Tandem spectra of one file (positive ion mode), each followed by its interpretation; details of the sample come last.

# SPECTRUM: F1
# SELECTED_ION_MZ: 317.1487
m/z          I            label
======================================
149.0607     999          C9H9O2+
150.0650     169
105.0334     151          C7H5O+
299.1330     87
256.0934     80
228.1035     66           C14H14NO2+
148.0698     61
134.0608     54           C8H8NO+
281.7137     51
289.1538     51           C16H21N2O3+
159.0623     46
132.0878     43
243.1290     43
95.0489      41           C6H7O+
305.3089     41
302.1547     40
76.0382      39
147.0506     39
148.1162     39
152.0699     36
281.1899     36
166.0883     34
Tentative composition C17H21N2O4+. It comes off at 3.2 min.

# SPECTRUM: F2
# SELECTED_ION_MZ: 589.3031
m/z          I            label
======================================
343.1659     999          C19H23N2O4+
589.3021     280          C33H41N4O6+ (precursor)
344.1677     200
587.2822     148
164.0697     83
136.0777     67
502.3870     49
269.1303     39
506.9976     34
345.1679     33
464.2148     32
467.2446     32
488.1650     32
338.0529     30
126.0228     29
465.2090     28
495.9782     28
394.1614     28
268.1427     27
256.1229     26
545.2305     26
346.9763     25
Tentatively C=CC1=C(C)C(CC2=NC(=Cc3[nH]c(CC4NC(=O)C(C)=C4CC)c(C)c3CCC(=O)O)C(CCC(=O)O)=C2C)NC1=O (C33H40N4O6, [M+H]+). Likely class: Tetrapyrroles and derivatives. It comes off at 3.6 min.
Ranked candidates for C33H40N4O6 [M+H]+: C=CC1=C(C)C(CC2=NC(=Cc3[nH]c(CC4NC(=O)C(C)=C4CC)c(C)c3CCC(=O)O)C(CCC(=O)O)=C2C)NC1=O (55%); not listed (45%)

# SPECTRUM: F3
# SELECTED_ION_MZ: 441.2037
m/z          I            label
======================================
177.0553     999          C10H9O3+
265.1566     627          C14H21N2O3+
441.2096     275
265.1283     111
314.8185     105
220.0130     103
411.7115     103
145.0298     100
243.0208     100
301.0724     97           C16H13O6+
249.0806     94
175.9410     91
207.8892     88
297.1473     88           C19H21O3+
202.0739     85
227.1236     82           C7H19N2O6+
316.9897     82
319.1067     82
365.1101     76
285.0571     73
314.0506     73
394.9721     73
[M+H]+ of C24H28N2O6; probably Diferuloyl putrescine, COc1cc(C=CC(=O)NCCCCNC(=O)C=Cc2ccc(O)c(OC)c2)ccc1O or a near isomer. Likely class: Cinnamic acids and derivatives. It comes off at 3.4 min.
Ranked candidates for C24H28N2O6 [M+H]+: Diferuloyl putrescine, COc1cc(C=CC(=O)NCCCCNC(=O)C=Cc2ccc(O)c(OC)c2)ccc1O (45%); COc1ccc(C=CC(=O)NCCCCNC(=O)C=Cc2ccc(OC)c(O)c2)cc1O (12%); not listed (43%)

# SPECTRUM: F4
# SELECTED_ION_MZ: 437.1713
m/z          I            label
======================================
437.1701     999          C24H25N2O6+ (precursor)
378.0967     464          C21H16NO6+
420.1424     372          C24H22NO6+
379.1035     223
421.1469     172
147.0429     119          C9H7O2+
290.0603     97
333.0546     92
367.0985     80
262.0640     75
304.0574     68
420.1000     65
318.0521     63
279.0684     61
348.0772     61
366.1021     60
419.1845     60
391.0186     56
183.1508     55
354.9779     55
118.0972     53
277.2233     53
Tentative composition C24H25N2O6+. It comes off at 3.2 min.

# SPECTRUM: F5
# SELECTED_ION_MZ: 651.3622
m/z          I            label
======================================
337.1036     999
338.1093     305
264.1247     187          C14H18NO4+
651.3606     170          C32H51N4O10+ (precursor)
359.1997     169          C13H31N2O9+
633.3456     162          C32H49N4O9+
387.1999     141
341.1913     123
311.1721     113
405.2025     97           C21H29N2O6+
246.1132     95           C14H16NO3+
369.1794     86
482.2615     86
567.3178     80
233.1643     76           C14H21N2O+
229.1587     73           C16H21O+
212.1303     72
360.1945     72           C19H26N3O4+
230.1167     69           C14H16NO2+
568.3094     66           C29H46NO10+
597.3196     66
313.1695     61
C32H51N4O10+; most likely C32H50N4O10 as [M+H]+. No structure assigned. This scan alone may not settle the call. It comes off at 3.2 min.
Ranked candidates for C32H50N4O10 [M+H]+: CC(C)CC(NC(=O)C(Cc1ccccc1)NCC(=O)C(O)C(O)C(O)CO)C(=O)NC(CC(C)C)C(=O)N1CCCC1C(=O)O (in silico) (14%); not listed (86%)

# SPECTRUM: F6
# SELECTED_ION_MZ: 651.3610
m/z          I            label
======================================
337.1049     999
651.3679     184          C32H51N4O10+ (precursor)
338.1065     125
264.1213     106
387.1957     101          C14H31N2O10+
359.1927     82
212.1302     78
489.3031     78           C25H45O9+
597.3240     74
229.1546     72           C11H21N2O3+
120.0834     62
230.1347     61
299.9516     59
233.1613     55           C9H21N4O3+
282.1316     54
351.1705     52           C21H23N2O3+
419.1456     49           C20H23N2O8+
548.7211     48
380.8731     47
452.2542     47
255.9828     45
595.7440     45
C32H51N4O10+; most likely C32H50N4O10 as [M+H]+. No structure assigned. This scan alone may not settle the call. It comes off at 3.2 min.
Ranked candidates for C32H50N4O10 [M+H]+: CC(C)CC(NC(=O)C(Cc1ccccc1)NCC(=O)C(O)C(O)C(O)CO)C(=O)NC(CC(C)C)C(=O)N1CCCC1C(=O)O (in silico) (14%); not listed (86%)

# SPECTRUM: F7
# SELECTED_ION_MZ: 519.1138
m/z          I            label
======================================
163.0397     999          C9H7O3+
271.0620     637          C15H11O5+
272.0626     138
177.0549     88           C10H9O3+
519.1135     69           C24H23O13+ (precursor)
145.0250     64
499.1363     40
500.1247     32
255.1137     27
305.1300     26
337.0922     26
164.0425     25
499.1123     25
122.0274     25
191.0343     23
159.0780     22
273.0678     22
471.1124     22
498.7279     22
403.1067     21
473.1146     21
516.7244     21
C24H23O13+; most likely C24H22O13 as [M+H]+. No structure assigned. It comes off at 3.1 min.

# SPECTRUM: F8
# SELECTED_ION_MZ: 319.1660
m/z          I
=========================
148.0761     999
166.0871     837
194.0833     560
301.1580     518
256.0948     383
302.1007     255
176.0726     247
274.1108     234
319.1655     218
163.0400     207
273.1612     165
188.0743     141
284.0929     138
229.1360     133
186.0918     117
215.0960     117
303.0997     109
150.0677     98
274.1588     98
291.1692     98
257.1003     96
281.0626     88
Tentative composition C17H23N2O4+. This scan alone may not settle the call. It comes off at 3.3 min.

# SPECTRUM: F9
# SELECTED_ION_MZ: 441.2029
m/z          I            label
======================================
177.0546     999          C10H9O3+
145.0297     653          C9H5O2+
265.1546     531          C14H21N2O3+
441.1994     346          C24H29N2O6+ (precursor)
177.0307     207          C8H5N2O3+
149.0625     136
291.1287     120
178.0575     112
256.0254     112
117.0973     101
332.1203     101
267.1531     98
383.1736     95
146.0384     93
266.1459     93
89.1066      87           C4H13N2+
147.0357     82
410.0435     82
105.0300     76           C2H5N2O3+
390.8918     76
219.9816     73
265.0985     73           C16H13N2O2+
[M+H]+ of C24H28N2O6; probably Diferuloyl putrescine, COc1cc(C=CC(=O)NCCCCNC(=O)C=Cc2ccc(O)c(OC)c2)ccc1O or a near isomer. Likely class: Cinnamic acids and derivatives. It comes off at 3.4 min.
Ranked candidates for C24H28N2O6 [M+H]+: Diferuloyl putrescine, COc1cc(C=CC(=O)NCCCCNC(=O)C=Cc2ccc(O)c(OC)c2)ccc1O (45%); COc1cc(C=CC(=O)N(CCCCN)C(=O)C=Cc2ccc(O)c(OC)c2)ccc1O (5%); COc1ccc(C=CC(=O)NCCCCNC(=O)C=Cc2ccc(OC)c(O)c2)cc1O (4%); COc1cc(C=CC(=O)NCCCCNC(=O)C=Cc2cccc(O)c2OC)ccc1O (4%); not listed (42%)

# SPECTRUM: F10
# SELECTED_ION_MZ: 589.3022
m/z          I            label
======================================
343.1666     999          C19H23N2O4+
589.3038     722          C33H41N4O6+ (precursor)
587.2894     229
344.1697     125
164.0719     50           C9H10NO2+
211.1262     41
270.1441     37
345.1679     37
335.1936     35
370.8823     33
345.1898     32
529.6752     32
224.1337     30
285.1580     30
212.1227     29
467.2406     28
468.2434     28
538.6291     27
543.1166     27
343.3252     26
449.2113     26
464.2202     26
Tentatively C=CC1=C(C)C(CC2=NC(=Cc3[nH]c(CC4NC(=O)C(C)=C4CC)c(C)c3CCC(=O)O)C(CCC(=O)O)=C2C)NC1=O (C33H40N4O6, [M+H]+). Likely class: Tetrapyrroles and derivatives. It comes off at 3.6 min.
Ranked candidates for C33H40N4O6 [M+H]+: C=CC1=C(C)C(CC2=NC(=Cc3[nH]c(CC4NC(=O)C(C)=C4CC)c(C)c3CCC(=O)O)C(CCC(=O)O)=C2C)NC1=O (55%); not listed (45%)

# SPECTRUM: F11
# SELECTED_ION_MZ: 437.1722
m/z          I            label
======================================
437.1703     999          C24H25N2O6+ (precursor)
378.0995     573          C21H16NO6+
420.1466     441          C24H22NO6+
349.0681     169          C20H13O6+
350.0726     140
379.1078     113
421.1552     113
179.0488     87           C13H7O+
435.2619     80
219.8479     79
366.0981     79           C20H16NO6+
291.0600     77           C13H11N2O6+
318.0512     77
204.1015     71           C12H14NO2+
323.0896     71           C19H15O5+
316.0676     68
298.9167     66
349.0428     66
292.2063     64
170.1232     63
306.0616     63
275.0631     56
Tentative composition C24H25N2O6+. This scan alone may not settle the call. It comes off at 3.2 min.

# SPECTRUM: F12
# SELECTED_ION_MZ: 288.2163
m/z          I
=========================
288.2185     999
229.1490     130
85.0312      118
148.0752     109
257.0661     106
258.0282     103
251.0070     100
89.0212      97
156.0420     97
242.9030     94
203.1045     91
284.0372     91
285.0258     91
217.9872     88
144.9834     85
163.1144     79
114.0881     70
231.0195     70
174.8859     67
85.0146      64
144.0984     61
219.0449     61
The ion is C15H30NO4+. This scan alone may not settle the call. It comes off at 3.6 min.

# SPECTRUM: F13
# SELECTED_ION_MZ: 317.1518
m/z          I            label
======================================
149.0605     999          C9H9O2+
150.0648     309
194.0805     281          C10H12NO3+
148.0756     218          C9H10NO+
299.1385     149          C17H19N2O3+
105.0368     105
166.0892     97
167.0900     89
195.0818     89
302.0994     63
136.0826     59
317.1478     59           C17H21N2O4+ (precursor)
151.0715     55           C4H11N2O4+
163.0403     54           C9H7O3+
134.0603     52           C8H8NO+
117.0379     41
263.0456     41
229.1333     40
271.1197     39
300.1413     39
231.0272     38
117.9903     34
Tentative composition C17H21N2O4+. This scan alone may not settle the call. It comes off at 3.2 min.

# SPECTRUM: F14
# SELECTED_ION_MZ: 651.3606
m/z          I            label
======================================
337.1074     999
651.3576     552          C32H51N4O10+ (precursor)
597.3304     246          C32H45N4O7+
264.1225     233          C14H18NO4+
359.1967     222          C20H27N2O4+
633.3511     198          C32H49N4O9+
338.1129     196
311.1747     188          C19H23N2O2+
567.3164     131
212.1289     111          C11H18NO3+
634.3458     110
341.1858     110          C20H25N2O3+
452.2534     98
387.1906     78
482.2682     73           C20H40N3O10+
598.3427     71
405.2060     69
282.1317     68
339.1700     68           C20H23N2O3+
395.2218     65           C25H31O4+
198.0885     63
519.2856     55
Tentative composition C32H51N4O10+. It comes off at 3.2 min.

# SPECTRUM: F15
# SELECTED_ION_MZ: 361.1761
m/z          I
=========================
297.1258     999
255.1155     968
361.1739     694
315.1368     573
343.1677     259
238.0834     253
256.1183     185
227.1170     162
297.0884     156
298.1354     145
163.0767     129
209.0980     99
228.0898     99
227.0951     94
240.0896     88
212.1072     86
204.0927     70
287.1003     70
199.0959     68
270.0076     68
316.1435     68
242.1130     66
Tentative composition C19H25N2O5+. This scan alone may not settle the call. It comes off at 3.7 min.

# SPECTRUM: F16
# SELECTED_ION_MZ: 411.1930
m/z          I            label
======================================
177.0551     999          C10H9O3+ feruloyl acylium
411.1918     492          C23H27N2O5+ (precursor)
265.1555     446          C14H21N2O3+
235.1444     388          C13H19N2O2+ (piece *NCCCCNC(=O)C=Cc1ccc(O)cc1)
145.0288     231          C9H5O2+
147.0446     208          C9H7O2+ coumaroyl acylium
117.0330     91           C8H5O+
148.0515     91
261.1252     78           C14H17N2O3+
178.0608     72
119.0512     67
266.1600     63
236.1484     52
146.0265     38
265.2034     30
404.1812     29
265.1054     25
382.1339     25
409.1916     24
242.1355     23
185.1182     22
89.1073      22
[M+H]+ of C23H26N2O5, probably COc1cc(C=CC(=O)NCCCCNC(=O)C=Cc2ccc(O)cc2)ccc1O. Likely class: Cinnamic acids and derivatives. It comes off at 3.4 min.
Ranked candidates for C23H26N2O5 [M+H]+: COc1cc(C=CC(=O)NCCCCNC(=O)C=Cc2ccc(O)cc2)ccc1O (71%); Coumaroyl feruloylputrescine, COc1cc(C=CC(=O)N(CCCCN)C(=O)C=Cc2ccc(O)cc2)ccc1O (4%); not listed (25%)

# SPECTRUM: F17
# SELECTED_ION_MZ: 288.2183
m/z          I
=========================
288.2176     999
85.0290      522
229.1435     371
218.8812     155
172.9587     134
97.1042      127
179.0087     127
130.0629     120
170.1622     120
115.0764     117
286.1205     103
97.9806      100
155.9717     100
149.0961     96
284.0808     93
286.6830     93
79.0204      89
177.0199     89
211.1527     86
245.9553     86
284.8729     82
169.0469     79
Tentative composition C15H30NO4+. It comes off at 3.6 min.

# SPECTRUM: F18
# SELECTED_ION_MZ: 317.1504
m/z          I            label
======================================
149.0610     999          C9H9O2+
194.0816     639          C10H12NO3+
299.1425     302
166.0879     296
148.0766     293          C9H10NO+
317.1488     140          C17H21N2O4+ (precursor)
105.0351     124
257.1295     110          C15H17N2O2+
271.1432     104          C16H19N2O2+
195.0797     89           C14H11O+
201.1377     77           C13H17N2+
289.1587     76
134.0585     64
274.1120     60
281.1296     53           C17H17N2O2+
135.0721     48
237.0949     40
169.1081     38
303.0984     37
289.1148     36
167.0900     35
136.0724     34
The ion is C17H21N2O4+. This scan alone may not settle the call. It comes off at 3.2 min.

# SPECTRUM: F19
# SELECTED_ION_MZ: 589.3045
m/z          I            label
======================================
343.1673     999
589.3026     312          C33H41N4O6+ (precursor)
344.1692     260
587.2936     136
343.1284     107          C18H19N2O5+
345.1797     67
136.0761     58           C8H10NO+
211.1271     56
337.1072     55           C20H17O5+
164.0715     52           C9H10NO2+
587.0505     50
464.2201     47
466.2335     47           C26H32N3O5+
342.9639     46
475.4485     46
137.1012     45
181.0555     45
258.9729     44
581.2802     44
482.0026     40
152.0385     39
203.1411     39
C33H41N4O6+; most likely C33H40N4O6 as [M+H]+. No structure assigned. Likely class: Tetrapyrroles and derivatives. It comes off at 3.6 min.
Ranked candidates for C33H40N4O6 [M+H]+: C=CC1=C(C)C(CC2=NC(=Cc3[nH]c(CC4NC(=O)C(C)=C4CC)c(C)c3CCC(=O)O)C(CCC(=O)O)=C2C)NC1=O (43%); C=CC1=C(C)C(=O)NC1CC1=NC(=Cc2[nH]c(CC3NC(=O)C(CC)=C3C)c(C)c2CCC(=O)O)C(CCC(=O)O)=C1C (4%); not listed (53%)

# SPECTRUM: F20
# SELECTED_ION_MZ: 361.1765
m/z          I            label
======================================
255.1148     999          C15H15N2O2+
297.1234     584          C17H17N2O3+
315.1302     424
240.0877     193          C11H14NO5+
241.0910     180
256.1168     162
212.0941     144
227.1136     138
269.1313     129
298.1021     126
163.0668     114
195.1163     114          C15H15+
225.0763     111          C11H13O5+
211.0940     108
86.0947      105
228.0881     105          C10H14NO5+
255.0800     105
162.0522     99
275.0314     96
345.0540     96
130.0644     93           C9H8N+
85.0260      90
Tentative composition C19H25N2O5+. It comes off at 3.7 min.
Ranked candidates for C19H24N2O5 [M+H]+: CCOC(=O)C(=NO)C1=NC2(CCCC2)Cc2cc(OC)c(OC)cc21 (14%); not listed (86%)

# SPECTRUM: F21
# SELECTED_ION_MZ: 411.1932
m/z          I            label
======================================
177.0575     999
147.0455     493
411.1993     493
235.1402     332
265.1533     267          C14H21N2O3+
145.0315     176
382.0157     115
391.1102     88
205.0145     86
373.9516     84
266.1568     79
325.0831     79           C17H13N2O5+
291.0161     77
372.1196     72
267.0881     70
134.0652     63
228.1632     63
345.9656     63
359.0421     63
375.7565     63
122.0200     61
366.9751     61
C23H27N2O5+; most likely C23H26N2O5 as [M+H]+. No structure assigned. It comes off at 3.4 min.
Ranked candidates for C23H26N2O5 [M+H]+: COc1cc(C=CC(=O)NCCCCNC(=O)C=Cc2ccc(O)cc2)ccc1O (39%); Coumaroyl feruloylputrescine, COc1cc(C=CC(=O)N(CCCCN)C(=O)C=Cc2ccc(O)cc2)ccc1O (4%); not listed (57%)

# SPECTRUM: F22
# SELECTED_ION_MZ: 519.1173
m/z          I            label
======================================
163.0399     999          C9H7O3+
271.0557     252
164.0454     150
135.0424     88
272.0595     74
499.1252     63
117.0333     61           C8H5O+
149.0583     55
178.0588     55
183.0952     55
210.9054     55
394.6564     55
395.1813     55
270.9979     53
519.1101     53           C24H23O13+ (precursor)
199.0129     50
333.0213     47
345.1048     47
353.0356     47           C11H13O13+
371.8959     47
435.7346     47
257.0855     45
C24H23O13+; most likely C24H22O13 as [M+H]+. No structure assigned. This scan alone may not settle the call. It comes off at 3.2 min.
Ranked candidates: Pelargonidin 3-O-(6-O-malonyl-glucoside), O=C(O)CC(=O)OCC1OC(Oc2cc3c(O)cc(O)cc3[o+]c2-c2ccc(O)cc2)C(O)C(O)C1O as [M]+ (5%); O=C(O)CC(=O)OCC1OC(Oc2ccc3occ(-c4ccc(O)cc4)c(=O)c3c2O)C(O)C(O)C1O as [M+H]+ (5%); not listed (90%)

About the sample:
Source: Homo sapiens
Instrument: impact
Study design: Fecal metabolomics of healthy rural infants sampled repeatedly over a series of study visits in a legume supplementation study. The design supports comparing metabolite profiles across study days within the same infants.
Time: day 6
Clinical group: healthy
Method: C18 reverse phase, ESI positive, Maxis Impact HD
Extract: ethanol-water (9:1)
Material: feces
Dataset: Malawi Legume Study
Keywords: Stool, metabolomics
